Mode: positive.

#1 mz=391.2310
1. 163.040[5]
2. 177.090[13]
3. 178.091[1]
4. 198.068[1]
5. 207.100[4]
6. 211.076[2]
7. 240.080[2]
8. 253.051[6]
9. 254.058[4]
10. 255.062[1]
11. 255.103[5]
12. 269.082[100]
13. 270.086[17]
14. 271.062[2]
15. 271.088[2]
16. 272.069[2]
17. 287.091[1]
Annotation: Ion formula probably C15H31N6O6+. This scan alone may not settle the call. Much of the strong signal is not assigned to this ion. It comes off at 3.7 min.

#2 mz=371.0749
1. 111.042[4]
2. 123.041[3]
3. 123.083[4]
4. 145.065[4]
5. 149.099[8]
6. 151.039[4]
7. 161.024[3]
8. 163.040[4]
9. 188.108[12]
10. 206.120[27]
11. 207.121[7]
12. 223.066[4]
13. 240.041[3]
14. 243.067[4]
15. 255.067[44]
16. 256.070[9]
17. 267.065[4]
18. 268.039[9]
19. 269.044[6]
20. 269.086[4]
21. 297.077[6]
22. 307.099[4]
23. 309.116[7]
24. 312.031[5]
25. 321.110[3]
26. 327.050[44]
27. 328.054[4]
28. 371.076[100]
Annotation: Neutral losses: C2H2O3 to 297.077. Fragments with one fitting formula: 123.083 C8H11O+. Formula candidates: C15H19N2O5S2+, score 0.11. It comes off at 3.7 min.

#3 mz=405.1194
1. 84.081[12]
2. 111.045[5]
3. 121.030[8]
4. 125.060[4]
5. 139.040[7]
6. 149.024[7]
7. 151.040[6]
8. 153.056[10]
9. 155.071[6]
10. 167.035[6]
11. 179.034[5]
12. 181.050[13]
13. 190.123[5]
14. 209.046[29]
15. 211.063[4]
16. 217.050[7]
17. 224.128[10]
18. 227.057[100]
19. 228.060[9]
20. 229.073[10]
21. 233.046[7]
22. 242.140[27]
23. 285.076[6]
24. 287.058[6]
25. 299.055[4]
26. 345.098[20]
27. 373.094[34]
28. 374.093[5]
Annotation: Neutral losses: CH4O to 373.094, C2H4O2 to 345.098. Fragments with one fitting formula: 84.081 C5H10N+. It comes off at 3.5 min.

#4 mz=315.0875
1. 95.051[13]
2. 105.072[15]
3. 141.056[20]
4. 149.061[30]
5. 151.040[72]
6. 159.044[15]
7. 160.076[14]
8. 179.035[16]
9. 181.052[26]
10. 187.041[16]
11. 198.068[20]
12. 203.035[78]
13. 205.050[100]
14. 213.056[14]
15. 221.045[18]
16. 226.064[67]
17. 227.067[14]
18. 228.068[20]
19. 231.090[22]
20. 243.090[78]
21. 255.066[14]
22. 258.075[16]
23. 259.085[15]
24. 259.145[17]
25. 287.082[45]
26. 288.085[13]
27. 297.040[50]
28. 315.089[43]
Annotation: Neutral losses: C2H4O2 to 255.066. C17H15O6+; most likely C17H14O6 as [M+H]+. No structure assigned. Confidence 0.82. It comes off at 3.6 min.

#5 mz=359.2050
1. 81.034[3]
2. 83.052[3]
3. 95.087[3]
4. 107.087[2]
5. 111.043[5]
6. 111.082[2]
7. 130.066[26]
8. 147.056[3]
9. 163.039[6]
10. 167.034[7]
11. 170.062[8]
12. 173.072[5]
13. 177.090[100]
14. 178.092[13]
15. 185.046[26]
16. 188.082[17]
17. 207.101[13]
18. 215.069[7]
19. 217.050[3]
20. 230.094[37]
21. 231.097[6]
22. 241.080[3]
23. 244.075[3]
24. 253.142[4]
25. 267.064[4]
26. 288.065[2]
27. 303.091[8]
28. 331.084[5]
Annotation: Ion formula probably C22H31O2S+. This scan alone may not settle the call. It comes off at 3.7 min.

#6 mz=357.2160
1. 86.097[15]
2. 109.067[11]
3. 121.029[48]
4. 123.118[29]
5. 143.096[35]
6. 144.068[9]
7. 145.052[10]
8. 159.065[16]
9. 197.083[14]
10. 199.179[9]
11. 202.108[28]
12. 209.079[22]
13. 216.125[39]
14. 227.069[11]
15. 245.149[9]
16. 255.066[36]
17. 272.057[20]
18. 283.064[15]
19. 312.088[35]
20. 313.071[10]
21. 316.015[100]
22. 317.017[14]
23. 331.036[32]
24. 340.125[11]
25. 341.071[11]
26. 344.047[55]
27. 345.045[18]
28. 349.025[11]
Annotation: Fragments with one fitting formula: 86.097 C5H12N+. Possible markers: 86.097 (leucine or isoleucine immonium). It comes off at 3.0 min.

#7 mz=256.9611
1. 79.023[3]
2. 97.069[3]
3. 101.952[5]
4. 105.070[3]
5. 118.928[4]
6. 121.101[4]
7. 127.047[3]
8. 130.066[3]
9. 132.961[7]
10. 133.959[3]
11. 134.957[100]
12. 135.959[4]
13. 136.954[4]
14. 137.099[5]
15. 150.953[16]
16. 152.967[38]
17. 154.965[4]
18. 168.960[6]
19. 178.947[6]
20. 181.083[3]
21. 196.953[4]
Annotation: Likely inorganic or metal-containing ion. Confidence 0.80. It comes off at 0.3 min.

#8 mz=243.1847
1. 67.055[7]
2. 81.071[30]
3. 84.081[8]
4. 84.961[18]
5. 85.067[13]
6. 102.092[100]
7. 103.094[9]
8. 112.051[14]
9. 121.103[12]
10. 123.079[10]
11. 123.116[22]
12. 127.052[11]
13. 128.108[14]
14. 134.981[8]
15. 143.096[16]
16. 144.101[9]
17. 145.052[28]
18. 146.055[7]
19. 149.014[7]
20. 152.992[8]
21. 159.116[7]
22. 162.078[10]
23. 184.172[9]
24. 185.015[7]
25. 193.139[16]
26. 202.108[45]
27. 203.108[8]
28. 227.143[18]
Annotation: Fragments with one fitting formula: 121.103 C9H13+, 84.081 C5H10N+, 67.055 C5H7+. It comes off at 0.3 min.

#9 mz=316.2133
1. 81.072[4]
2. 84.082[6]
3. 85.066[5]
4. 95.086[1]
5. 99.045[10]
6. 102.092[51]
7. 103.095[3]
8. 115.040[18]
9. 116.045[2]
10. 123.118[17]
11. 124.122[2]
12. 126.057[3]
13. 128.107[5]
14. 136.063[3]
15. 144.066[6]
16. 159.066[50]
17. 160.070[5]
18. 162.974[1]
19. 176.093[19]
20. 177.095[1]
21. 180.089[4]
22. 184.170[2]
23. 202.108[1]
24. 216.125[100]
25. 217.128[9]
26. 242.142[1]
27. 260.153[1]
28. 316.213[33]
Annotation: Fragments: 216.125 C10H18NO4+, 176.093 C7H14NO4+, 159.066 C7H11O4+, 102.092 C5H12NO+. [M+H]+ of C16H29NO5; a weak lead is COC(=O)CCC(=O)OCCN1C(C)(C)CC(O)CC1(C)C or something close to it. Confidence 0.52. It comes off at 0.2 min.
Possible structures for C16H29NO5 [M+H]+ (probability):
- COC(=O)CCC(=O)OCCN1C(C)(C)CC(O)CC1(C)C (0.38)
- C=C(CC(=O)OC)OOCCN1C(C)(C)CC(O)CC1(C)C (0.06)
- COC(=O)CCC(=O)OCCN1C(C)(C)CCC(O)C1(C)C (0.03)
- none of these (0.53)

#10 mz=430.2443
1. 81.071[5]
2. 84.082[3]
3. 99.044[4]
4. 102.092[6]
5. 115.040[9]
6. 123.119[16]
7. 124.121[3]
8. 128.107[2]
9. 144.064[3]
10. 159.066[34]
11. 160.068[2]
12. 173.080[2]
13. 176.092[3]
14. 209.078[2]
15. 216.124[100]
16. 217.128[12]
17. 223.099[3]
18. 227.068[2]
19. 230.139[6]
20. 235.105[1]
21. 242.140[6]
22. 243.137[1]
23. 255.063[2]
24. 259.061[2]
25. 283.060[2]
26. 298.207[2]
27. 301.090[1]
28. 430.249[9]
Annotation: Fragments: 216.124 C10H18NO4+, 159.066 C7H11O4+, 123.119 C9H15+, 115.040 C5H7O3+. Likely COC(=O)CCC(=O)OCCN1C(C)(C)CC(OC(=O)CCC(=O)OC)CC1(C)C (C21H35NO8, [M+H]+). Confidence 0.77. It comes off at 2.9 min.
Possible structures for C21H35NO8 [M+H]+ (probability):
- COC(=O)CCC(=O)OCCN1C(C)(C)CC(OC(=O)CCC(=O)OC)CC1(C)C (0.77)
- none of these (0.23)

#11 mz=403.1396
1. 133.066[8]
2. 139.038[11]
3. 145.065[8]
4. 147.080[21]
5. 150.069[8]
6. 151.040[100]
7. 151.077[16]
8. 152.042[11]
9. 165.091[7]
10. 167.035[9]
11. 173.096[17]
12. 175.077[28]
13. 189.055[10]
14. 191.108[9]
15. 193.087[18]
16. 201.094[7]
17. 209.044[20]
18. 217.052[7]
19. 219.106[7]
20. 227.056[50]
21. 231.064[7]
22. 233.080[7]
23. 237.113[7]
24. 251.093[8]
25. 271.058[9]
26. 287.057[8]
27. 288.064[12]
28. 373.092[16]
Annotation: Fragments: 227.056 C10H11O6+, 175.077 C11H11O2+, 151.040 C8H7O3+, 147.080 C10H11O+. Ion formula probably C21H23O8+. Confidence 0.59. It comes off at 3.6 min.

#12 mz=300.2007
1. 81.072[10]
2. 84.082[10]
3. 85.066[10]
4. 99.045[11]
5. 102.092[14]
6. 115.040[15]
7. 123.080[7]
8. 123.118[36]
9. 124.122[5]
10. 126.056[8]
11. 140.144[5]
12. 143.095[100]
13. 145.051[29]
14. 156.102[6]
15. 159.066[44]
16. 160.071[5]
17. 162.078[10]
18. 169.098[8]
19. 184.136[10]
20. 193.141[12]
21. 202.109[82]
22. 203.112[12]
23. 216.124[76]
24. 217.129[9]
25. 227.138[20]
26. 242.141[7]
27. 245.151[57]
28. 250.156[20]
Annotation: Fragments with one fitting formula: 84.082 C5H10N+, 81.072 C6H9+. It comes off at 2.6 min.

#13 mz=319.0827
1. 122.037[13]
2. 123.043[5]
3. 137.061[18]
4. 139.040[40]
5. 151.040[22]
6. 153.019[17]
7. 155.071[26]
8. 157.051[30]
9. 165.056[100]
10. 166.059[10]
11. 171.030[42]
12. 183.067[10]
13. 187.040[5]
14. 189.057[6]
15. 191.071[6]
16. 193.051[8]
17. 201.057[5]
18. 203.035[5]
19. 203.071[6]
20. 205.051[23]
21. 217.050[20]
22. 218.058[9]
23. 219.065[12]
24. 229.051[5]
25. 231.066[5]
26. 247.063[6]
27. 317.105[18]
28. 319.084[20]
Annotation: Fragments: 205.051 C11H9O4+, 171.030 C7H7O5+, 165.056 C9H9O3+, 157.051 C7H9O4+, 155.071 C8H11O3+, 139.040 C7H7O3+. C16H15O7+; most likely C16H14O7 as [M+H]+. No structure assigned. Confidence 0.79. It comes off at 3.6 min.
Possible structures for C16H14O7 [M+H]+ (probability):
- O=C(OC1COc2cc(O)cc(O)c2C1)c1cc(O)cc(O)c1 (0.20)
- O=C(OC1COc2cc(O)cc(O)c2C1)c1cccc(O)c1O (0.12)
- O=C(OC1COc2cc(O)cc(O)c2C1)c1ccc(O)c(O)c1 (0.07)
- none of these (0.61)

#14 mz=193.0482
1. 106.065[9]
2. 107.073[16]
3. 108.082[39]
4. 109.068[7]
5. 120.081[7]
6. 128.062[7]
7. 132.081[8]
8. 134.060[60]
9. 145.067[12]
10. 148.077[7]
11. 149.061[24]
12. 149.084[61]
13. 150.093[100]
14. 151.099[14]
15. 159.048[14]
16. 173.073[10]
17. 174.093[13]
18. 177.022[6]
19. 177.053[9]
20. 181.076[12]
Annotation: Ion formula probably C10H9O4+. May be an in-source fragment. Much of the strong signal is not assigned to this ion. It comes off at 2.4 min.

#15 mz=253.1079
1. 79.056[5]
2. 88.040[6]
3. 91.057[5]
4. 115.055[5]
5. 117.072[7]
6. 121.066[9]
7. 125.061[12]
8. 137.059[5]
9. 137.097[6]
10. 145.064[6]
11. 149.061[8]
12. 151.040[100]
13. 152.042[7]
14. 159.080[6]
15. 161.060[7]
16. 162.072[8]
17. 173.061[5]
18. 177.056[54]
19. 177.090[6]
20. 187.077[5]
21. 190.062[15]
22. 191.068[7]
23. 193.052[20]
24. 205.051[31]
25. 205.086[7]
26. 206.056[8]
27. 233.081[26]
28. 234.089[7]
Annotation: Fragments: 205.051 C11H9O4+, 177.056 C10H9O3+, 151.040 C8H7O3+. C13H17O5+; most likely C13H16O5 as [M+H]+. No structure assigned. Confidence 0.80. It comes off at 3.0 min.
Possible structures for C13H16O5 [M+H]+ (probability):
- grandinol, Cc1c(O)c(C=O)c(O)c(C(=O)CC(C)C)c1O (0.12)
- none of these (0.88)

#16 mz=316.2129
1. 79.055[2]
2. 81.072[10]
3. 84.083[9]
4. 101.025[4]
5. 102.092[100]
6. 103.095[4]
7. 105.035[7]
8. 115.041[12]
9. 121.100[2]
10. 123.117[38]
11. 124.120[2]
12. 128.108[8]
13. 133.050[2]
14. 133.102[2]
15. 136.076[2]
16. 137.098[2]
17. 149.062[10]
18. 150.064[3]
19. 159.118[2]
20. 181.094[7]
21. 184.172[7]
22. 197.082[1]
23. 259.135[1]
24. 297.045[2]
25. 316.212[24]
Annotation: Fragment formulas: 123.117 C9H15+, 115.041 C5H7O3+, 102.092 C5H12NO+. C16H30NO5+; most likely C16H29NO5 as [M+H]+. No structure assigned. Likely class: Fatty Acyls. Confidence 0.89. It comes off at 2.3 min.
Possible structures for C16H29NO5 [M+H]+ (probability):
- COC(=O)CCC(=O)OCCN1C(C)(C)CC(O)CC1(C)C (0.11)
- CC1(C)CC(OC(=O)CCCC(=O)O)CC(C)(C)N1CCO (in silico) (0.03)
- COC(=O)CCC(=O)OC1CC(C)(C)N(CCO)C(C)(C)C1 (in silico) (0.03)
- none of these (0.83)

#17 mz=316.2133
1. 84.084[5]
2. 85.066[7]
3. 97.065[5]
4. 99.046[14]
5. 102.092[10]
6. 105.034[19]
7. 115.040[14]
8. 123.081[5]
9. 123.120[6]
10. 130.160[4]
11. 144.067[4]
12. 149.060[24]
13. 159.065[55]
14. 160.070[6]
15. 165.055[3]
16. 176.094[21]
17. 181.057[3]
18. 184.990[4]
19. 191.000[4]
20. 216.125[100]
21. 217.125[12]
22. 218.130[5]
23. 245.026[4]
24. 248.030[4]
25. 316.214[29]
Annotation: Tentatively COC(=O)CCC(=O)OCCN1C(C)(C)CC(O)CC1(C)C (C16H29NO5, [M+H]+). Confidence 0.52. It comes off at 1.5 min.
Possible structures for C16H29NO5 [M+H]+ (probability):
- COC(=O)CCC(=O)OCCN1C(C)(C)CC(O)CC1(C)C (0.52)
- C=C(CC(=O)OC)OOCCN1C(C)(C)CC(O)CC1(C)C (0.06)
- COC(=O)CCC(=O)OCCN1C(C)(C)CCC(O)C1(C)C (0.03)
- none of these (0.39)

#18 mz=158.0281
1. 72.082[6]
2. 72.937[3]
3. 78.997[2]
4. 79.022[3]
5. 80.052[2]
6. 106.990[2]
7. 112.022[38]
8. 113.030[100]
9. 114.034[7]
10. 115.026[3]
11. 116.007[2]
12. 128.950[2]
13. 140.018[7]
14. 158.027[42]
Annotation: Neutral losses: CH2O2 to 112.022. Likely Cc1ncsc1CC(=O)O (C6H7NO2S, [M+H]+). Confidence 0.74. It comes off at 0.6 min.
Possible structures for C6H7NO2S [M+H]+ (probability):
- Cc1ncsc1CC(=O)O (0.74)
- none of these (0.26)

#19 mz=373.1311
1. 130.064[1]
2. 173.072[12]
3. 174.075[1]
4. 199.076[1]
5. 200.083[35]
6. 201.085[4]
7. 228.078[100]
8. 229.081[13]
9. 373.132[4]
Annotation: Tentatively Alantrypinone, CC12NC(=O)C(CC13C(=O)Nc1ccccc13)n1c2nc2ccccc2c1=O (C21H16N4O3, [M+H]+). Likely class: Pyridopyrimidines. Confidence 0.60. It comes off at 3.1 min.
Possible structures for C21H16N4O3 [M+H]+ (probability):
- Alantrypinone, CC12NC(=O)C(CC13C(=O)Nc1ccccc13)n1c2nc2ccccc2c1=O (0.60)
- none of these (0.40)

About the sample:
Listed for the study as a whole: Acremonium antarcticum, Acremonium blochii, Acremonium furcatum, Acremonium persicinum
MS platform: impact HD
Preparation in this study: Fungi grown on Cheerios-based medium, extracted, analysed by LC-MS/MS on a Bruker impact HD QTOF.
Study design: Fungal isolates from a culture collection were grown on a Cheerios-based medium and profiled by LC-MS/MS for molecular networking. The runs include many fungal isolates, medium-only Cheerios controls, blanks and pooled QC.
Method: LC-MS/MS, Bruker impact HD
Medium: Cheerios-based medium
Study: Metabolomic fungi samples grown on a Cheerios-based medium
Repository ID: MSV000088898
